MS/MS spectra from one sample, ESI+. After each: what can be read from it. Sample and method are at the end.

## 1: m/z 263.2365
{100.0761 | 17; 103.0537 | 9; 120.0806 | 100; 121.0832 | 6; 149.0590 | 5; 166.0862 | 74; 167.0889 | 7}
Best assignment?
Formula: undetermined. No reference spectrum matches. tR 35 s.

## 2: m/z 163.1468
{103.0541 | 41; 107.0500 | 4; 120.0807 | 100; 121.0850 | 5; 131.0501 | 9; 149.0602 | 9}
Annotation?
Formula: undetermined. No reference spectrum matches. tR 41 s.

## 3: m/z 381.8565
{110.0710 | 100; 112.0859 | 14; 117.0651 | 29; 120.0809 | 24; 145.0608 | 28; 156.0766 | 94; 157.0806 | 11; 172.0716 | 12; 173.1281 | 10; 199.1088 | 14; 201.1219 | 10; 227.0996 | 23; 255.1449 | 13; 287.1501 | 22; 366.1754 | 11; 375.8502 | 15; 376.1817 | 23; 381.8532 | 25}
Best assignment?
Low-mass fragments fit 120.0809 C8H10N+, 117.0651 C4H9N2O2+, 112.0859 C5H10N3+. Possible markers: 120.0809 (phenylalanine immonium). Formula: undetermined. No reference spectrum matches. tR 184 s.

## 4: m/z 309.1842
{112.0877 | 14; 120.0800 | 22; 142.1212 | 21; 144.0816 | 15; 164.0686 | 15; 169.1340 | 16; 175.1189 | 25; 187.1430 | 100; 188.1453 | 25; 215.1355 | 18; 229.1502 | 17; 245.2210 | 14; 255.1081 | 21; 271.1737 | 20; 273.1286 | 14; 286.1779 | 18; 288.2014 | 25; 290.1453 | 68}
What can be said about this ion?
Low-mass fragments fit 120.0800 C8H10N+. Possible markers: 120.0800 (phenylalanine immonium). Formula: undetermined. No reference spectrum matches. tR 189 s.

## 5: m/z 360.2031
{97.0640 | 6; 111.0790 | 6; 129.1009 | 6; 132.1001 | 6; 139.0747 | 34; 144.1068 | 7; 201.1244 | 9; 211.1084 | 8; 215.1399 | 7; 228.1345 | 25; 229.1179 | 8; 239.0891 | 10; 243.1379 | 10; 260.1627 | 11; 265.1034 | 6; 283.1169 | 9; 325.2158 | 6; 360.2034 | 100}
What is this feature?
Formula: undetermined. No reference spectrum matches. tR 191 s.

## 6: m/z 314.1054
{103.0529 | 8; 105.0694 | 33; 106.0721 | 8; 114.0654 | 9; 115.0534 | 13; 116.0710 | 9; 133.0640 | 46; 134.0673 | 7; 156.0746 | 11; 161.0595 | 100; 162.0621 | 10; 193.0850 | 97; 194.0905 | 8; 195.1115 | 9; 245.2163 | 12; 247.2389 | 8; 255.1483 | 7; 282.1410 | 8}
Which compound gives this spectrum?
Low-mass fragments fit 116.0710 C5H10NO2+, 115.0534 C9H7+, 114.0654 C4H8N3O+, 105.0694 C8H9+. Formula: undetermined. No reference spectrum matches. tR 196 s.

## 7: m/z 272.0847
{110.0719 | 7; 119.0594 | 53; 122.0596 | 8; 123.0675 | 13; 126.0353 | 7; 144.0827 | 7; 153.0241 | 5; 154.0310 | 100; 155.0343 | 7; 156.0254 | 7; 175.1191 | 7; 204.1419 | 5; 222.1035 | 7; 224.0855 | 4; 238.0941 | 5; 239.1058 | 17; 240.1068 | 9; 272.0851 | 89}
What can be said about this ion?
[M+H]+ of C14H13N3OS; best candidate, uncertain: Cc1c(CSc2nc3ccccc3[nH]2)[nH]ccc1=O. Class: Benzimidazoles. Estimated probability 0.69. tR 205 s.
Fragment ions: 110.0719: C5H8N3+ (loss of C9H6OS); 119.0594: C7H7N2+ (loss of C7H7NOS); 122.0596: C7H8NO+ (loss of C7H6N2S); 123.0675: C7H9NO+•; 154.0310: C7H8NOS+ (loss of C7H6N2); 239.1058: C14H13N3O+•; 272.0851: C14H14N3OS+ (precursor)
Possible structures for C14H13N3OS [M+H]+ (probability): 0.69 Cc1c(CSc2nc3ccccc3[nH]2)[nH]ccc1=O; 0.31 other

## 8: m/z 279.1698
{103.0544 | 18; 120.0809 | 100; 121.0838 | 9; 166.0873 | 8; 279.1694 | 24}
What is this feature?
[M+H]+ of C15H22N2O3; a weak lead is 2-[[(2S)-2-amino-3-phenylpropanoyl]amino]hexanoic acid, CCCCC(NC(=O)C(N)Cc1ccccc1)C(=O)O or something close to it. Class: Carboxylic acids and derivatives. Estimated probability 0.52. tR 210 s.
Fragment ions: 103.0544: C8H7+ (loss of C7H16N2O3); 120.0809: C8H10N+ (loss of C7H13NO3); 279.1694: C15H23N2O3+ (precursor)

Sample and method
Organism or sample type: Homo sapiens
Acquired on: maXis
Study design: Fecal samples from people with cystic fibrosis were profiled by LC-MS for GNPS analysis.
Material: feces
Clinical group: cystic fibrosis
Study: CF Fecal study
Accession: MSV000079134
